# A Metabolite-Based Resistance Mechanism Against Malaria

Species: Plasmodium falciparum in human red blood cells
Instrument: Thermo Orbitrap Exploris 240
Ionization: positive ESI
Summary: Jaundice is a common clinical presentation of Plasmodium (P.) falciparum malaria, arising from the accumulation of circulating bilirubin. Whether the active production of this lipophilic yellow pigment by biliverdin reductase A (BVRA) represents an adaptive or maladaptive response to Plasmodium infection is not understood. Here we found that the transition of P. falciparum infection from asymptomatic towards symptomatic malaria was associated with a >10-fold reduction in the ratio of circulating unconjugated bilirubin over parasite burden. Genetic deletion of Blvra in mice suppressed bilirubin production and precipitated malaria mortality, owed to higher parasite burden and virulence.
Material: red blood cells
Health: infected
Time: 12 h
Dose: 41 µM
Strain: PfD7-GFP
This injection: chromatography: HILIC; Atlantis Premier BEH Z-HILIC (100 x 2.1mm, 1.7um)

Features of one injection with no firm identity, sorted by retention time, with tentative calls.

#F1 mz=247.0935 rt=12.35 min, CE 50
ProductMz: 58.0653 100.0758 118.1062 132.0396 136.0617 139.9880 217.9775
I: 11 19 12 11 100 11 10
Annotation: Small ions: 136.0617 C5H6N5+, 100.0758 C5H10NO+, 58.0653 C3H8N+. Possible markers: 136.0617 (protonated adenine). Candidate ion formulas, none certain: C10H11N6O2+, score 0.70. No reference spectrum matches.

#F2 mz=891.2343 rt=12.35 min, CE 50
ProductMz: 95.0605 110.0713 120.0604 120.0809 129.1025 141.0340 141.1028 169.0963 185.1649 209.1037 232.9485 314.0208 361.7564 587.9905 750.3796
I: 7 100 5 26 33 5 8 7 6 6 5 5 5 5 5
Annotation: Small ions: 129.1025 C6H13N2O+, 120.0809 C8H10N+, 110.0713 C5H8N3+, 95.0605 C5H7N2+. Possible markers: 120.0809 (phenylalanine immonium), 110.0713 (histidine immonium). No formula scored well. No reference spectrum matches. The spectrum may be mixed.

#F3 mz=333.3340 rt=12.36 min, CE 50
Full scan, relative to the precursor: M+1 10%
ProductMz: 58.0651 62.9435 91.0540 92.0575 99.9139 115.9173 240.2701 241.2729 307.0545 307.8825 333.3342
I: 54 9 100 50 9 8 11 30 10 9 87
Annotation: Likely Benzyl-dimethyl-tetradecylammonium, CCCCCCCCCCCCCC[N+](C)(C)Cc1ccccc1 or a close isomer (C23H42N, [M]+). Class: Benzene and substituted derivatives. What was isolated is the M+1 isotope of that ion. Confidence 0.90.

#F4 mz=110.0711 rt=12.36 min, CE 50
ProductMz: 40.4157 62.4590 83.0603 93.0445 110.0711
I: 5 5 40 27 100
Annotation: Ion formula C5H8N3+; adduct and structure open. Possibly formed in the source. Confidence 1.00.
Annotated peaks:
83.0603 C4H7N2+
93.0445 C5H5N2+
110.0711 C5H8N3+ precursor

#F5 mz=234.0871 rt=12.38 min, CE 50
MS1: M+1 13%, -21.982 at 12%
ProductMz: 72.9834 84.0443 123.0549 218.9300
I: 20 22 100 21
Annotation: Tentative composition C11H12N3O3+. Confidence 0.52.
Annotated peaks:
84.0443 C4H6NO+
123.0549 C6H7N2O+
Chance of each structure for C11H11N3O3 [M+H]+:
N-(2,6-dioxopiperidin-3-yl)pyridine-2-carboxamide, O=C1CCC(NC(=O)c2ccccn2)C(=O)N1, p=28%
not listed, p=72%

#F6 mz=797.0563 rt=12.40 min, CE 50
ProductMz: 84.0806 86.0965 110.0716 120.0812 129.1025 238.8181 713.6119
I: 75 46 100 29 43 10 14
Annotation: Small ions: 129.1025 C6H13N2O+, 110.0716 C5H8N3+, 86.0965 C5H12N+, 84.0806 C5H10N+. Possible markers: 110.0716 (histidine immonium), 86.0965 (leucine or isoleucine immonium), 84.0806 (lysine or pipecolate immonium). No formula scored well. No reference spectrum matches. The spectrum may be mixed.

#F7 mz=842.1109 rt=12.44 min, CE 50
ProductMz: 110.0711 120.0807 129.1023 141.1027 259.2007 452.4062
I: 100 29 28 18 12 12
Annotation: Small ions: 129.1023 C6H13N2O+, 120.0807 C8H10N+, 110.0711 C5H8N3+. Possible markers: 120.0807 (phenylalanine immonium), 110.0711 (histidine immonium). No formula scored well. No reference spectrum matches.

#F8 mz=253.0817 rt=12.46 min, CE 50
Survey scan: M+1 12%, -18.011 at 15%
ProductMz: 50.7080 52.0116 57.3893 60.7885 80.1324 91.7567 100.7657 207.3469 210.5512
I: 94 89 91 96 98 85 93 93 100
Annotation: Ion formula C11H13N2O5+; adduct and structure open. This scan alone may not settle the call. Some main peaks are unassigned, so the spectrum may be mixed.
